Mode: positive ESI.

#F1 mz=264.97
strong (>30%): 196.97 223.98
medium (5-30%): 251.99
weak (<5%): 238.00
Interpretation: Reads as inorganic or metal-containing ion. Confidence 0.80. It comes off at 0.5 min.

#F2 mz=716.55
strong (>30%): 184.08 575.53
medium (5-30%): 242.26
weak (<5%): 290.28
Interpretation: Ion formula probably C40H79NO7P+. This spectrum alone may not be enough to confirm it. It comes off at 0.8 min.

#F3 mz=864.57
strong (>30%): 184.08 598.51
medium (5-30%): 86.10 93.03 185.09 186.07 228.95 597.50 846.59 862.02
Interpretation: Ion formula probably C48H83NO10P+. Confidence 0.74. It comes off at 1.0 min.

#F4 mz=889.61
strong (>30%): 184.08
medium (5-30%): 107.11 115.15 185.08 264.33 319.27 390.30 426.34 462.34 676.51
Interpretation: Likely the lipid PC 42:9;O (C50H82NO9P, [M+NH4]+). Confidence 0.74. It comes off at 1.3 min.

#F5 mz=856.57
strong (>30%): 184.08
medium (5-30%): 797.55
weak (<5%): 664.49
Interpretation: Ion formula probably C46H83NO11P+. It comes off at 1.4 min.

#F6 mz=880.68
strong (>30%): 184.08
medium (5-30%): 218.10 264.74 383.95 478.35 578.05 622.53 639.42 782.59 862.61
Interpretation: Ion formula probably C51H95NO8P+. It comes off at 1.5 min.

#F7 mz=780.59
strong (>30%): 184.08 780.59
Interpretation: Ion formula probably C43H84NNaO7P+. This ion alone may not settle the call. It comes off at 1.6 min.

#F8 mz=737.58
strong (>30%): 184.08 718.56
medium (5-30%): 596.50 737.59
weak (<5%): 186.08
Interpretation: A weak lead: PC 31:0, C39H78NO8P, [M+NH4]+. Confidence 0.57. It comes off at 1.8 min.

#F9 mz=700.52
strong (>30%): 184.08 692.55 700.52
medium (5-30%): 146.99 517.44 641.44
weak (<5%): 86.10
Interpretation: Composition C37H76NNaO7P+; not identified further. A better scan would help confirm this. It comes off at 1.9 min.

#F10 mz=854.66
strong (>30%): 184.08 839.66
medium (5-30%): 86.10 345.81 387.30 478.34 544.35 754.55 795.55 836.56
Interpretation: Ion formula probably C49H93NO8P+. It comes off at 2.0 min.

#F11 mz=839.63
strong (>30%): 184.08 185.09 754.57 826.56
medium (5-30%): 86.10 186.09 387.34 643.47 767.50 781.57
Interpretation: Ion formula probably C47H88N2O8P+. It comes off at 2.1 min.

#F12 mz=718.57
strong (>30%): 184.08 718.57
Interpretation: Composition C40H81NO7P+; not identified further. It comes off at 2.2 min.

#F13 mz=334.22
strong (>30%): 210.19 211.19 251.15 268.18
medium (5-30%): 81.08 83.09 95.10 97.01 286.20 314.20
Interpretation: Ion formula probably C16H32NO6+. This spectrum alone may not be enough to confirm it. It comes off at 2.4 min.

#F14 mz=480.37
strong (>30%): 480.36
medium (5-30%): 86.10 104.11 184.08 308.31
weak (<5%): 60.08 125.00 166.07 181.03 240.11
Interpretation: Ion formula probably C28H50NO5+. This spectrum alone may not be enough to confirm it. It comes off at 2.6 min.

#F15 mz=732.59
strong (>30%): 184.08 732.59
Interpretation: Ion formula probably C41H83NO7P+. This ion alone may not settle the call. It comes off at 2.6 min.

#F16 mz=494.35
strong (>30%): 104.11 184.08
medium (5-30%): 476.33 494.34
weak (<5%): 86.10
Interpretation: Ion formula probably C28H48NO6+. This spectrum alone may not be enough to confirm it. It comes off at 2.8 min.

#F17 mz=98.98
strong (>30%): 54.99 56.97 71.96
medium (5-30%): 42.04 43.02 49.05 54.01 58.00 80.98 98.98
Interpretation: Reads as inorganic or metal-containing ion. A better scan would help confirm this. Confidence 0.78. It comes off at 3.0 min.

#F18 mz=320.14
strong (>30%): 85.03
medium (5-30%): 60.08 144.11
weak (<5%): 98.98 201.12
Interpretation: Ion formula probably C13H22NO8+. Confidence 0.53. The spectrum may be mixed. It comes off at 3.4 min.

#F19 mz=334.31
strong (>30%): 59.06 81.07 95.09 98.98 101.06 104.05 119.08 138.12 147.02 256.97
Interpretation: Ion formula probably C22H40NO+. This spectrum alone may not be enough to confirm it. It comes off at 3.4 min.

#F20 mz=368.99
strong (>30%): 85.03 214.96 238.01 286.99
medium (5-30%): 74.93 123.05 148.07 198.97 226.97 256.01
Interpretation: Reads as inorganic or metal-containing ion. A better scan would help confirm this. Confidence 0.70. It comes off at 3.7 min.

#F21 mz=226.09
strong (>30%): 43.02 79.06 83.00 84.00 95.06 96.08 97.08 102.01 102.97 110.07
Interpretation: Ion formula probably C11H16NO2S+. It comes off at 3.9 min.

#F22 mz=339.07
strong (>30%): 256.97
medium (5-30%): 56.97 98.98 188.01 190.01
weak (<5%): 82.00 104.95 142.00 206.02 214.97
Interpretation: Reads as inorganic or metal-containing ion. Confidence 0.80. It comes off at 4.4 min.

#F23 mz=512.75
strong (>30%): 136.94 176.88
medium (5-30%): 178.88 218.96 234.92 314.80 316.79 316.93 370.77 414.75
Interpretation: Reads as inorganic or metal-containing ion. A better scan would help confirm this. Confidence 0.70. It comes off at 5.0 min.

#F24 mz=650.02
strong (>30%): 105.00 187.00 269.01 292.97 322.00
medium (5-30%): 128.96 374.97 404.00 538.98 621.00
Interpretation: Reads as multiply charged ion. This ion alone may not settle the call. Confidence 0.90. It comes off at 5.6 min.

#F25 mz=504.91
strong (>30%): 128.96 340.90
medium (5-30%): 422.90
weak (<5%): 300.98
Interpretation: Reads as inorganic or metal-containing ion. Confidence 0.80. It comes off at 5.6 min.

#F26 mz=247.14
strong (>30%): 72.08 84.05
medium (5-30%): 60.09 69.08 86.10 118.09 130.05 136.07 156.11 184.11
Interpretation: Ion formula probably C9H19N4O4+. This spectrum alone may not be enough to confirm it. Confidence 0.72. It comes off at 5.9 min.
Possible structures for C9H18N4O4 [M+H]+ (probability): CCOC(=O)NC(CCCN=C(N)N)C(=O)O, p=7%; CC(O)C(=O)NC(CCCNC(=N)N)C(=O)O (in silico), p=3%; something else, p=90%

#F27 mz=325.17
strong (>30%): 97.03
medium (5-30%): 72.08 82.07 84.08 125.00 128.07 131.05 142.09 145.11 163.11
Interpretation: Ion formula probably C16H25N2O5+. This spectrum alone may not be enough to confirm it. It comes off at 8.3 min.

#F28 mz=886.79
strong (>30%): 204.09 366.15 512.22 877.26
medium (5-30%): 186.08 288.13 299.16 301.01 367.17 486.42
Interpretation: Ion formula probably C56H104NO6+. It comes off at 8.4 min.

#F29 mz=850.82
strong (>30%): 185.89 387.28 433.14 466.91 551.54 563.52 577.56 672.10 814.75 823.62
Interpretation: Ion formula probably C54H108NO5+. It comes off at 9.8 min.

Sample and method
Organism or sample type: Homo sapiens
Acquired on: ABI Sciex 6600 TripleTOF
Preparation in this study: Cells extracted with acetonitrile:methanol:water 2:2:1 with labeled internal standards, homogenized, sonicated, dried, reconstituted in 50% acetonitrile; HILIC (BEH Amide) UPLC with TripleTOF 6600 IDA, positive mode.
Study design: Untargeted metabolomics of MCF-7 breast cancer cells comparing control cells with YEATS4 knockdown cells. The study tests how this histone crotonylation reader affects fatty acid metabolism. Pooled QC samples were also run.
Genotype: wild type
Strain: MCF-7
Material: breast cancer cells
Sample: chromatography: Reversed phase; ACQUITY UPLC BEH Amide (100 x 2.1mm,1.7um)
Data set: Untargeted metabolomic profile in control and YEATS4 knockdown MCF-7 cells
